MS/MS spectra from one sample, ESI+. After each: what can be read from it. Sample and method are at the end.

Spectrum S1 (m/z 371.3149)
* 101.060 54 <C5H9O2+>
* 111.044 100 <C6H7O2+>
* 129.054 90 <C6H9O3+>
* 141.833 5
* 147.065 16 <C6H11O4+>
* 161.949 5
* 195.036 12
* 245.800 5
* 268.208 5
* 285.010 15
* 294.969 5
* 355.073 7
Annotation: C22H43O4+; most likely C22H42O4 as [M+H]+. No structure assigned. Class: Fatty Acyls. Estimated probability 0.99. Retention time: 159 s.
Candidates for C22H42O4 [M+H]+, with the chance of each: Di(2-ethylhexyl) adipate, CCCCC(CC)COC(=O)CCCCC(=O)OCC(CC)CCCC 30%; Dioctyl adipate, CCCCCCCCOC(=O)CCCCC(=O)OCCCCCCCC 7%; other 63%

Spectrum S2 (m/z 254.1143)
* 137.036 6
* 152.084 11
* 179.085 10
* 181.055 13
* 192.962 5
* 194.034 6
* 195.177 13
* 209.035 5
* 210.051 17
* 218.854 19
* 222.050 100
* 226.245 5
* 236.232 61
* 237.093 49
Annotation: Ion formula probably C12H12N7+. Much of the strong signal is not assigned to this ion. Retention time: 199 s.

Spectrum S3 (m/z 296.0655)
* 91.115 2
* 95.085 4
* 104.107 100 <C5H14NO+ choline>
* 109.101 4 <C8H13+>
* 121.102 4
* 127.112 3
* 135.117 4
* 136.063 2
* 141.127 6
* 144.927 7
* 149.131 3
* 150.076 3
* 164.051 9
* 164.919 4
* 175.951 2
* 182.126 3
* 214.006 13
* 233.228 5
* 236.992 59 <C5H11KO6P+ (piece *CCOP(=O)([O-])OCC(O)CO)>
* 261.221 6
* 279.231 14
* 296.066 62 <C8H20KNO6P+ precursor>
Annotation: [M+K]+ of C8H20NO6P, probably Glycero-3-phosphocholine, C[N+](C)(C)CCOP(=O)([O-])OCC(O)CO. Class: Glycerophospholipids. Estimated probability 0.87. Retention time: 206 s.
Candidates for C8H20NO6P [M+K]+, with the chance of each: Glycero-3-phosphocholine, C[N+](C)(C)CCOP(=O)([O-])OCC(O)CO 87%; other 13%

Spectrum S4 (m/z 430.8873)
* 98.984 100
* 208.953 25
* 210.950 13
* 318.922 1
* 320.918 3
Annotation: Likely inorganic or metal-containing ion. Estimated probability 0.80. Retention time: 213 s.

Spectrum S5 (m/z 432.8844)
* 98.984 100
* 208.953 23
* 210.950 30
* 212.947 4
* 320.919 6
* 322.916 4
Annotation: Likely inorganic or metal-containing ion. Estimated probability 0.80. Retention time: 217 s.

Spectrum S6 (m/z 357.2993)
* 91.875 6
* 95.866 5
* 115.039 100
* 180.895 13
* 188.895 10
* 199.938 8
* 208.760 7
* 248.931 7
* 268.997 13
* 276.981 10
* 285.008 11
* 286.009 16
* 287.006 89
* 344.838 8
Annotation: Ion formula probably C21H41O4+. A better scan would help confirm this. Retention time: 220 s.

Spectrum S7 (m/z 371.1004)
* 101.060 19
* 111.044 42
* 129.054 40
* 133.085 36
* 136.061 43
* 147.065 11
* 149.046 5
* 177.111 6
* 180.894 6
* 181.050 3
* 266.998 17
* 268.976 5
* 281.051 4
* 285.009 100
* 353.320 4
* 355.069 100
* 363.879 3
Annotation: Likely siloxane background ion. Estimated probability 0.95. Retention time: 225 s.

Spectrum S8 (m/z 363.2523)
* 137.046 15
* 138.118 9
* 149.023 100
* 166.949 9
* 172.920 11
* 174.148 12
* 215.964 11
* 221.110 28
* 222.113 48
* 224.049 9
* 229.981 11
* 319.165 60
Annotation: Ion formula probably C22H35O4+. A better scan would help confirm this. Retention time: 229 s.

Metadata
Source: Mus musculus
Mass spectrometer: LTQ Orbitrap Velos
Method: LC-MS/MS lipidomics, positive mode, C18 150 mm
Extract: MPLEx chloroform/methanol, lipid phase
Treatment: wild-type West Nile virus
Material: brain cortex
Strain: C57BL/6J
Time: 4 days
Study: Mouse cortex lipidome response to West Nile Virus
Keywords: omics, lipidomics, WNV
Accession: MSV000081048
